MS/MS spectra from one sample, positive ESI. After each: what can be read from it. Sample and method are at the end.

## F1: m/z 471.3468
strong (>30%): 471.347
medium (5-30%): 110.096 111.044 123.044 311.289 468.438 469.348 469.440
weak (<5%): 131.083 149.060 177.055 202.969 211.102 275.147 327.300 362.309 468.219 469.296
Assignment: The ion is C30H47O4+. Observed at 9.6 min.

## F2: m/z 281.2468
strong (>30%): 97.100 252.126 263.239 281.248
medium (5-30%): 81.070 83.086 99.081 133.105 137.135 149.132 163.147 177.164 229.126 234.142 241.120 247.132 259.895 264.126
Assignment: Best ion formula, uncertain: C18H33O2+. Some main peaks are unassigned, so the spectrum may be mixed. Observed at 9.6 min.

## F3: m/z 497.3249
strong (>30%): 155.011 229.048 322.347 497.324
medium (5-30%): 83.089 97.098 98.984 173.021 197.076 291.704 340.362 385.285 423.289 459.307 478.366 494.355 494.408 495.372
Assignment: The ion is C24H50O8P+. A better scan would help confirm this. Observed at 9.6 min.

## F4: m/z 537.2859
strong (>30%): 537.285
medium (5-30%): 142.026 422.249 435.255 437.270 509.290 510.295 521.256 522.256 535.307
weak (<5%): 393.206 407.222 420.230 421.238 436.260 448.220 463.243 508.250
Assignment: C33H37N4O3+; most likely C33H36N4O3 as [M+H]+. No structure assigned. Likely class: Tetrapyrroles and derivatives. Observed at 9.6 min.
Fragment ions: 393.206 = C26H25N4+ | 407.222 = C27H27N4+ | 421.238 = C28H29N4+ | 422.249 = C30H32NO+ | 437.270 = C29H33N4+ | 509.290 = C32H37N4O2+ | 537.285 = precursor

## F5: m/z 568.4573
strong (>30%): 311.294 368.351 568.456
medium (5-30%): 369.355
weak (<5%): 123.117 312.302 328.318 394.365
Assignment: C33H62NO6+; most likely C33H61NO6 as [M+H]+. No structure assigned. Observed at 9.6 min.
Possible structures for C33H61NO6 [M+H]+ (probability): CCCCCCCCCCCCCCCCCC(=O)OCCN1C(C)(C)CC(OC(=O)CCC(=O)O)CC1(C)C (in silico): 0.21 | other: 0.79
Fragment ions: 123.117 = C9H15+ | 311.294 = C20H39O2+ | 368.351 = C23H46NO2+ | 568.456 = precursor

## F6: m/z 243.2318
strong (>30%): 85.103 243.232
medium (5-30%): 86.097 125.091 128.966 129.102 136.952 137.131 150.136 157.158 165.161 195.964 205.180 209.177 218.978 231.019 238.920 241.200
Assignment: Low-mass fragments fit 157.158 C10H21O+. No formula scored well. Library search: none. Observed at 9.7 min.

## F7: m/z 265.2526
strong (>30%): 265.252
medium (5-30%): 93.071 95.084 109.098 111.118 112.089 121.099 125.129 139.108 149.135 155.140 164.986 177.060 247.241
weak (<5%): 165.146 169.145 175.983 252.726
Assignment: The ion is C18H33O+. Possibly formed in the source. Observed at 9.7 min.

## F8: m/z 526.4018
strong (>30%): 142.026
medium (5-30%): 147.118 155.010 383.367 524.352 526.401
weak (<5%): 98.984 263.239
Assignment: Best ion formula, uncertain: C30H57NO4P+. A better scan would help confirm this. Observed at 9.8 min.
Fragment ions: 98.984 = H4O4P+ | 142.026 = C2H9NO4P+ | 383.367 = C28H47+ | 526.401 = precursor

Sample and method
Organism or sample type: Mus musculus
MS platform: maXis
Data set: CalTech murine model autism study
Accession: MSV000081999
